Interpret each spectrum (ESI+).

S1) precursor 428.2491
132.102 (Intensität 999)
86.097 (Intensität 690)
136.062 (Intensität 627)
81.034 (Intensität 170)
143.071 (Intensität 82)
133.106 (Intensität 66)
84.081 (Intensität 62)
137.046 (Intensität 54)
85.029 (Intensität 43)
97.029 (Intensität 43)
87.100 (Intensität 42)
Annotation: By mass alone: 143.071 C7H11O3+, 137.046 C5H5N4O+, 136.062 C5H6N5+, 132.102 C6H14NO2+, 86.097 C5H12N+, 84.081 C5H10N+, 81.034 C5H5O+. No formula scored well. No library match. Eluted at 0.4 min.

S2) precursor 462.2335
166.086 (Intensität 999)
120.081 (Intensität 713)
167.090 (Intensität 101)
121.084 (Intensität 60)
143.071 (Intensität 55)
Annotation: Ranked ion formulas (unconfirmed): C21H36NO10+ (score 0.90, explains 84%). The first would be C21H32O10 as [M+NH4]+. Assuming C21H36NO10+: assigned ions: 166.086 C9H12NO2+, 143.071 C7H11O3+. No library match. Eluted at 0.5 min.

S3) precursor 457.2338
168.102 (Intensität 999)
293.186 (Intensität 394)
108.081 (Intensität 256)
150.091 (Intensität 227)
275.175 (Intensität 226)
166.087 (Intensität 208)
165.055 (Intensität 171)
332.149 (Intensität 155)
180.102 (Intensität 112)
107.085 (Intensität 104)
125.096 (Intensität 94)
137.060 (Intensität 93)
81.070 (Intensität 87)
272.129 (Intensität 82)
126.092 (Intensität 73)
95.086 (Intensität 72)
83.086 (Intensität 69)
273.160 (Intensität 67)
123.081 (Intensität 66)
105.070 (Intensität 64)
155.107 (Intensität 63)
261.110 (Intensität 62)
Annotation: Ranked ion formulas (unconfirmed): C25H33N2O6+ (score 0.71, explains 100%). Assuming C25H33N2O6+: assigned ions: 332.149 C18H22NO5+, 293.186 C16H25N2O3+, 275.175 C16H23N2O2+, 273.160 C16H21N2O2+, 272.129 C16H18NO3+, 180.102 C10H14NO2+, 168.102 C9H14NO2+, 166.087 C9H12NO2+, 165.055 C9H9O3+, 155.107 C9H15O2+, 150.091 C9H12NO+, 137.060 C8H9O2+, 126.092 C7H12NO+, 125.096 C8H13O+, 123.081 C8H11O+, 108.081 C7H10N+, 107.085 C8H11+, 105.070 C8H9+, 95.086 C7H11+, 83.086 C6H11+, 81.070 C6H9+. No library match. Eluted at 3.8 min.

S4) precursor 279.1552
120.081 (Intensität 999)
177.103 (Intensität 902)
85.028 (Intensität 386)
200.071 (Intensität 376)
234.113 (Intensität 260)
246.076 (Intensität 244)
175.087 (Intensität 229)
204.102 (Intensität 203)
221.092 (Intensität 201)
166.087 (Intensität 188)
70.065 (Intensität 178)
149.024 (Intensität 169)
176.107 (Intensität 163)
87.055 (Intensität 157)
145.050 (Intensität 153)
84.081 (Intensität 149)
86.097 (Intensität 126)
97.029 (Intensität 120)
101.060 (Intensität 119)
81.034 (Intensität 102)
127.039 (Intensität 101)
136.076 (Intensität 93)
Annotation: Best ion formula, uncertain: C11H23N2O6+. This ion alone may not settle the call. Eluted at 0.9 min.
Peak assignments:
  70.065 C4H8N+
  81.034 C5H5O+
  84.081 C5H10N+
  85.028 C4H5O2+
  86.097 C5H12N+
  87.055 C3H7N2O+
  97.029 C5H5O2+
  101.060 C5H9O2+
  120.081 C8H10N+
  127.039 C6H7O3+
  136.076 C8H10NO+
  145.050 C6H9O4+
  149.024 C8H5O3+
  166.087 C9H12NO2+
  175.087 C10H11N2O+
  177.103 C10H13N2O+

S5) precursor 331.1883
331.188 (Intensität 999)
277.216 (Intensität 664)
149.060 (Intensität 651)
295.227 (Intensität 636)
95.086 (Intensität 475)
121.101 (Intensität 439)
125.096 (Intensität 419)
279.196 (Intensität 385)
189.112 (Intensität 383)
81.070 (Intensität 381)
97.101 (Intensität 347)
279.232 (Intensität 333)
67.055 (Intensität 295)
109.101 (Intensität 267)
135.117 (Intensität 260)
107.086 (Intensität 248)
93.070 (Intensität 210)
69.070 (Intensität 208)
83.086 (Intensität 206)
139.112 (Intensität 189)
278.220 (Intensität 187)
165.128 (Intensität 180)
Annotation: Ion C18H28NaO4+, likely [M+Na]+ of C18H28O4; structure open. Eluted at 4.4 min.
Peak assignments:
  67.055 C5H7+
  69.070 C5H9+
  81.070 C6H9+
  83.086 C6H11+
  93.070 C7H9+
  95.086 C7H11+
  97.101 C7H13+
  107.086 C8H11+
  109.101 C8H13+
  121.101 C9H13+
  125.096 C8H13O+
  135.117 C10H15+
  139.112 C9H15O+
  149.060 C9H9O2+
  165.128 C11H17O+
  189.112 C9H17O4+
  279.196 C17H27O3+ (CHNaO lost)
  331.188 C18H28NaO4+ (precursor)

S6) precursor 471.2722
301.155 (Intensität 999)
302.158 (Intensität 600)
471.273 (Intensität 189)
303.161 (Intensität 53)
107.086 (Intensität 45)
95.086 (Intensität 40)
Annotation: The ion is C26H40NaO6+. This ion alone may not settle the call. Some main peaks are unassigned, so the spectrum may be mixed. Eluted at 3.7 min.

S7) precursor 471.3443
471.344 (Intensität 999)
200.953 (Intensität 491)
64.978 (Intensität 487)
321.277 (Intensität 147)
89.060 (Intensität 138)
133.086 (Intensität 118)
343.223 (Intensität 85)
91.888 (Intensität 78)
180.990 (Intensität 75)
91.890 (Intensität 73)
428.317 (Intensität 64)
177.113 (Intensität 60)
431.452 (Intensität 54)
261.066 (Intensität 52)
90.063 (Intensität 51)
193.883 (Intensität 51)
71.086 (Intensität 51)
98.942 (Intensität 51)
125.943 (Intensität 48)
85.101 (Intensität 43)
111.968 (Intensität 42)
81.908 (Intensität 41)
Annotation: By mass alone: 133.086 C6H13O3+, 89.060 C4H9O2+, 85.101 C6H13+, 71.086 C5H11+. No formula scored well. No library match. Eluted at 6.2 min.

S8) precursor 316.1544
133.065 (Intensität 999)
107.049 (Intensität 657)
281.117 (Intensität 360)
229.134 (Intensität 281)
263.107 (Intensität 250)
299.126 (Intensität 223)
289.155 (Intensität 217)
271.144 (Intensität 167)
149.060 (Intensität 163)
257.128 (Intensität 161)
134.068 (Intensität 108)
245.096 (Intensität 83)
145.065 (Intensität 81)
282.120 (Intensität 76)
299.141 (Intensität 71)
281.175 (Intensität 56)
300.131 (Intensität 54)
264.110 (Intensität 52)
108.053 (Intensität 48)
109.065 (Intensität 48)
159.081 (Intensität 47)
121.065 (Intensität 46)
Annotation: [M+NH4]+ of C18H18O4; best candidate, uncertain: Enterolactone, O=C1OCC(Cc2cccc(O)c2)C1Cc1cccc(O)c1. Eluted at 3.8 min.
Structure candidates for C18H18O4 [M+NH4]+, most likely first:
  Enterolactone, O=C1OCC(Cc2cccc(O)c2)C1Cc1cccc(O)c1: 0.62
  4,5-bis[(3-hydroxyphenyl)methyl]oxolan-3-one, O=C1COC(Cc2cccc(O)c2)C1Cc1cccc(O)c1: 0.09
  4,4-bis[(3-hydroxyphenyl)methyl]oxolan-2-one, O=C1CC(Cc2cccc(O)c2)(Cc2cccc(O)c2)CO1: 0.05
  not listed: 0.24
Peak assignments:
  107.049 C7H7O+
  109.065 C7H9O+
  121.065 C8H9O+
  133.065 C9H9O+
  145.065 C10H9O+
  149.060 C9H9O2+
  159.081 C11H11O+
  245.096 C18H13O+ (H9NO3 lost)
  263.107 C18H15O2+ (2 H2O + NH3 lost)
  281.117 C18H17O3+ (H2O + NH3 lost)

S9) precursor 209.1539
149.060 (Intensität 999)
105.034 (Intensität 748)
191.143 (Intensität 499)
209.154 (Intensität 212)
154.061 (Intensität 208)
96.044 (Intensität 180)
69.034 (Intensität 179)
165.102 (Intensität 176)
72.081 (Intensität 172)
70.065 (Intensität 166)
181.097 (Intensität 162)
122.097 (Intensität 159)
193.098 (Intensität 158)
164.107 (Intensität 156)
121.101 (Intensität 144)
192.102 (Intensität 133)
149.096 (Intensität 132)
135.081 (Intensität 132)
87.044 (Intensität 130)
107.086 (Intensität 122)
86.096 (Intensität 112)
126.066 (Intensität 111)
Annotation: Neutral losses: H2O to 191.143. By mass alone: 165.102 C9H13N2O+, 164.107 C10H14NO+, 149.096 C10H13O+, 135.081 C9H11O+, 121.101 C9H13+, 107.086 C8H11+, 87.044 C4H7O2+, 86.096 C5H12N+, 72.081 C4H10N+, 69.034 C4H5O+. No formula scored well. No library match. Eluted at 1.5 min.

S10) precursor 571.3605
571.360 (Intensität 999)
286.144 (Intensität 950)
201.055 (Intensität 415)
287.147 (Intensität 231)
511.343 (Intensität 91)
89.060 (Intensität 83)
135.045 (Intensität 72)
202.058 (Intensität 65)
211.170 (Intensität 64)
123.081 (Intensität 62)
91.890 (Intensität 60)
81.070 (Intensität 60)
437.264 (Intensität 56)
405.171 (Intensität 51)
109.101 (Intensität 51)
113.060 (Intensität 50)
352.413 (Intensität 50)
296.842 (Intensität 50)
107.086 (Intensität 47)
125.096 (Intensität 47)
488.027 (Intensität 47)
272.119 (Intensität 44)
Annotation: By mass alone: 123.081 C8H11O+, 113.060 C6H9O2+, 109.101 C8H13+, 89.060 C4H9O2+, 81.070 C6H9+. No formula scored well. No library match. Eluted at 4.6 min.

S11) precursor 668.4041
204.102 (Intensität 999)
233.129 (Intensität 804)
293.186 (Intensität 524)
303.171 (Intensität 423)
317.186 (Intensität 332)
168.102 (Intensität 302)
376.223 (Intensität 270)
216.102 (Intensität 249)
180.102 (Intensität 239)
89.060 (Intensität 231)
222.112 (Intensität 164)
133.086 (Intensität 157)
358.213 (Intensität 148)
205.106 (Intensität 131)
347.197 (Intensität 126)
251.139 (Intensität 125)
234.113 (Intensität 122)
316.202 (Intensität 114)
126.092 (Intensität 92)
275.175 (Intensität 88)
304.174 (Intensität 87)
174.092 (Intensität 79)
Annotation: By mass alone: 133.086 C6H13O3+, 126.092 C7H12NO+, 89.060 C4H9O2+. No formula scored well. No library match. Eluted at 3.5 min.

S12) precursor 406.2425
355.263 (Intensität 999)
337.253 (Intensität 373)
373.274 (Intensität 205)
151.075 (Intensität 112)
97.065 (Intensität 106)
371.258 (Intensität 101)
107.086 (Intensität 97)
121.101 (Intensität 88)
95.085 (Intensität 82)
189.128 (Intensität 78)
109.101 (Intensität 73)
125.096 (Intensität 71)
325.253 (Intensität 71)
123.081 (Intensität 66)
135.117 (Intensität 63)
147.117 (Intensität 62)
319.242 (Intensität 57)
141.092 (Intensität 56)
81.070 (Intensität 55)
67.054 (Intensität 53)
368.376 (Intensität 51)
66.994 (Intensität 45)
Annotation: Best ion formula, uncertain: C19H36NO8+. This scan alone may not settle the call. Some main peaks are unassigned, so the spectrum may be mixed. Eluted at 4.9 min.

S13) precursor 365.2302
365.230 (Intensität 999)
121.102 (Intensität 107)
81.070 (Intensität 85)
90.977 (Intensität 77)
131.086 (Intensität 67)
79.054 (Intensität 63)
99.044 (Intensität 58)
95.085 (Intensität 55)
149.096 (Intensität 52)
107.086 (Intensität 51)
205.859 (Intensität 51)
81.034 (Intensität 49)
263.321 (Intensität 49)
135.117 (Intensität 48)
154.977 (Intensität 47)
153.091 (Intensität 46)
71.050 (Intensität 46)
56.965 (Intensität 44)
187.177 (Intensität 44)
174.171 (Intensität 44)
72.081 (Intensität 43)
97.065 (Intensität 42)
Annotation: Best ion formula, uncertain: C19H34NaO5+. This ion alone may not settle the call. Eluted at 4.1 min.
Peak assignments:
  71.050 C4H7O+
  79.054 C6H7+
  81.034 C5H5O+
  81.070 C6H9+
  95.085 C7H11+
  97.065 C6H9O+
  99.044 C5H7O2+
  107.086 C8H11+
  121.102 C9H13+
  131.086 C10H11+
  135.117 C10H15+
  149.096 C10H13O+
  153.091 C9H13O2+
  365.230 C19H34NaO5+ (precursor)

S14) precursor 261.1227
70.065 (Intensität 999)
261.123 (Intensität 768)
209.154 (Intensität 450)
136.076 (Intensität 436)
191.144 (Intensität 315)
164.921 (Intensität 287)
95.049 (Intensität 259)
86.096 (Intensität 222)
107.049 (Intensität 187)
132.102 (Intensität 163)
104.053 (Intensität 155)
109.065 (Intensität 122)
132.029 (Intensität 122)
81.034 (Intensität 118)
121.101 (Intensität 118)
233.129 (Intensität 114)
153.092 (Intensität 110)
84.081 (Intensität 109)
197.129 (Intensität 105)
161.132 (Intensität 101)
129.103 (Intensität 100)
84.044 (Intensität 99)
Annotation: [M+H]+ of C14H16N2O3; a weak lead is cyclo(tyrosyl-prolyl), O=C1NC(Cc2ccc(O)cc2)C(=O)N2CCCC12 or something close to it. This scan alone may not settle the call. Eluted at 1.5 min.
Structure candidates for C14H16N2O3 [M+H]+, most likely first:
  cyclo(tyrosyl-prolyl), O=C1NC(Cc2ccc(O)cc2)C(=O)N2CCCC12: 0.68
  O=C1NC2CCCN(C2=O)C1Cc1ccc(O)cc1: 0.04
  not listed: 0.28
Peak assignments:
  70.065 C4H8N+
  81.034 C5H5O+
  84.044 C4H6NO+
  84.081 C5H10N+
  86.096 C5H12N+
  95.049 C6H7O+
  107.049 C7H7O+
  109.065 C7H9O+
  121.101 C9H13+
  129.103 C6H13N2O+
  136.076 C8H10NO+
  153.092 C9H13O2+
  161.132 C12H17+ (C2N2O3 lost)
  233.129 C13H17N2O2+ (CO lost)
  261.123 C14H17N2O3+ (precursor)

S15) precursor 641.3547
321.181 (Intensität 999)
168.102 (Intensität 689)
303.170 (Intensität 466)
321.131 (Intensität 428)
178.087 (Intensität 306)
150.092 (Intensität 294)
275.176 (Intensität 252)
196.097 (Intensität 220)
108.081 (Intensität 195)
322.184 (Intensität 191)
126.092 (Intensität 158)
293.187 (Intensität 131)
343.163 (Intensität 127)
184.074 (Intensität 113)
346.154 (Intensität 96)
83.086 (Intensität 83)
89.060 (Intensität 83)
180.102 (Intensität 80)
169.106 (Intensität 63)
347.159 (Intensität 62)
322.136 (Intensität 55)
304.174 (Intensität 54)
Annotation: Best ion formula, uncertain: C34H49N4O8+. This ion alone may not settle the call. Eluted at 3.3 min.
Peak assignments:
  83.086 C6H11+
  108.081 C7H10N+
  126.092 C7H12NO+
  150.092 C9H12NO+
  168.102 C9H14NO2+
  178.087 C10H12NO2+
  180.102 C10H14NO2+
  196.097 C10H14NO3+
  275.176 C16H23N2O2+
  293.187 C16H25N2O3+
  303.170 C17H23N2O3+
  321.181 C17H25N2O4+
  343.163 C16H25NO7+•

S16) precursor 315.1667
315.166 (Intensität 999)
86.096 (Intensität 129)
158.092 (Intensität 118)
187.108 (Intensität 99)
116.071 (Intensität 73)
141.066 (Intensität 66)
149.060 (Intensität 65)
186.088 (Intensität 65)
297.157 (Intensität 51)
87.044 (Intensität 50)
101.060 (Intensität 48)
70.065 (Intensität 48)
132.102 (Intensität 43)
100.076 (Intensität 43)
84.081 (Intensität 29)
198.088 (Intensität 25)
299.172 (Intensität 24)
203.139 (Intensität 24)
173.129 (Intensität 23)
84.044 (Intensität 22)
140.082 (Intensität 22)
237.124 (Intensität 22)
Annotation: The ion is C13H23N4O5+. This scan alone may not settle the call. Eluted at 0.8 min.
Peak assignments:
  70.065 C4H8N+
  84.044 C4H6NO+
  84.081 C5H10N+
  86.096 C5H12N+
  87.044 C4H7O2+
  100.076 C5H10NO+
  101.060 C5H9O2+
  116.071 C5H10NO2+
  132.102 C6H14NO2+
  140.082 C6H10N3O+
  141.066 C6H9N2O2+
  149.060 C9H9O2+
  158.092 C6H12N3O2+
  173.129 C8H17N2O2+
  186.088 C7H12N3O3+
  187.108 C8H15N2O3+
  198.088 C8H12N3O3+
  203.139 C9H19N2O3+
  237.124 C12H17N2O3+ (CH6N2O2 lost)
  297.157 C13H21N4O4+ (H2O lost)
  315.166 C13H23N4O5+ (precursor)

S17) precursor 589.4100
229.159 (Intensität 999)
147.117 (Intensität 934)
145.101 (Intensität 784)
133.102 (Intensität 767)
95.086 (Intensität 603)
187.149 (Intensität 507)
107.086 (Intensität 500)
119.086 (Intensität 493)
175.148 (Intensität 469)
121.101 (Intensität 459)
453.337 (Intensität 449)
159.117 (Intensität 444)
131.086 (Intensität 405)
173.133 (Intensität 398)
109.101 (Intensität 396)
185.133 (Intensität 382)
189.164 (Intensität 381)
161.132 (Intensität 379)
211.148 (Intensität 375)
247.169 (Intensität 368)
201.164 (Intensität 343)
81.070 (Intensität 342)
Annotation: [M+H]+ of C35H56O7; a weak lead is O-Tigloylgymnemagenin, CC=C(C)C(=O)OC1C(O)C2(CO)C(O)CC3(C)C(=CCC4C5(C)CCC(O)C(C)(CO)C5CCC43C)C2CC1(C)C or something close to it. Eluted at 5.3 min.
Structure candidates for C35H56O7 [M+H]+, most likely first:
  O-Tigloylgymnemagenin, CC=C(C)C(=O)OC1C(O)C2(CO)C(O)CC3(C)C(=CCC4C5(C)CCC(O)C(C)(CO)C5CCC43C)C2CC1(C)C: 0.24
  CC=C(C)C(=O)OCC12C(O)CC3(C)C(=CCC4C5(C)CCC(O)C(C)(CO)C5CCC43C)C1CC(C)(C)C(O)C2O: 0.15
  CC=C(C)C(=O)OCC1(C)C(O)CCC2(C)C1CCC1(C)C2CC=C2C3CC(C)(C)C(O)C(O)C3(CO)C(O)CC21C: 0.10
  C=CCCC(=O)OCC1(C)C(O)CCC2(C)C1CCC1(C)C2CC=C2C3CC(C)(C)C(O)C(O)C3(CO)C(O)CC21C: 0.07
  22-Angeloyltheasapogenol A, CC=C(C)C(=O)OC1C(O)C(C)(C)CC2C3=CCC4C5(C)CCC(O)C(C)(CO)C5CCC4(C)C3(C)CC(O)C21CO: 0.04
  not listed: 0.40
Peak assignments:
  81.070 C6H9+
  95.086 C7H11+
  107.086 C8H11+
  109.101 C8H13+
  119.086 C9H11+
  121.101 C9H13+
  131.086 C10H11+
  133.102 C10H13+
  145.101 C11H13+
  147.117 C11H15+
  159.117 C12H15+
  161.132 C12H17+
  173.133 C13H17+
  175.148 C13H19+
  185.133 C14H17+
  187.149 C14H19+
  189.164 C14H21+
  201.164 C15H21+
  211.148 C16H19+
  229.159 C16H21O+
  247.169 C16H23O2+
  453.337 C30H45O3+

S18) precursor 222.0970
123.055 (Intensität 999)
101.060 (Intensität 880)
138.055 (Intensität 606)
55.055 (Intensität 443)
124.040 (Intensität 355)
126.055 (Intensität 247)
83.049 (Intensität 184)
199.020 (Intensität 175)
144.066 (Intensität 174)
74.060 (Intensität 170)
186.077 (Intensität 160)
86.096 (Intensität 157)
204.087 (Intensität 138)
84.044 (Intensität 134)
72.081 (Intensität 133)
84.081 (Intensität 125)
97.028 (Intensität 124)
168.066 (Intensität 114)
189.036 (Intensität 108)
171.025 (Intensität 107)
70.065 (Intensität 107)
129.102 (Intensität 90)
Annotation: Ion C8H16NO6+, likely [M+H]+ of C8H15NO6; structure open. Eluted at 0.3 min.
Structure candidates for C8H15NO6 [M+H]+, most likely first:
  N-acetylglucosamine, CC(=O)NC1C(O)OC(CO)C(O)C1O: 0.14
  N-Acetyl-D-Mannosamine, CC(=O)NC(C=O)C(O)C(O)C(O)CO: 0.10
  CN(C=O)C1C(O)OC(CO)C(O)C1O: 0.04
  not listed: 0.72
Peak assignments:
  55.055 C4H7+
  70.065 C4H8N+
  72.081 C4H10N+
  74.060 C3H8NO+
  83.049 C5H7O+
  84.044 C4H6NO+
  84.081 C5H10N+
  86.096 C5H12N+
  97.028 C5H5O2+
  101.060 C5H9O2+
  124.040 C6H6NO2+ (C2H10O4 lost)
  126.055 C6H8NO2+ (C2H8O4 lost)
  138.055 C7H8NO2+ (CH8O4 lost)
  144.066 C6H10NO3+ (C2H6O3 lost)
  168.066 C8H10NO3+ (3 H2O lost)
  186.077 C8H12NO4+ (2 H2O lost)
  204.087 C8H14NO5+ (H2O lost)

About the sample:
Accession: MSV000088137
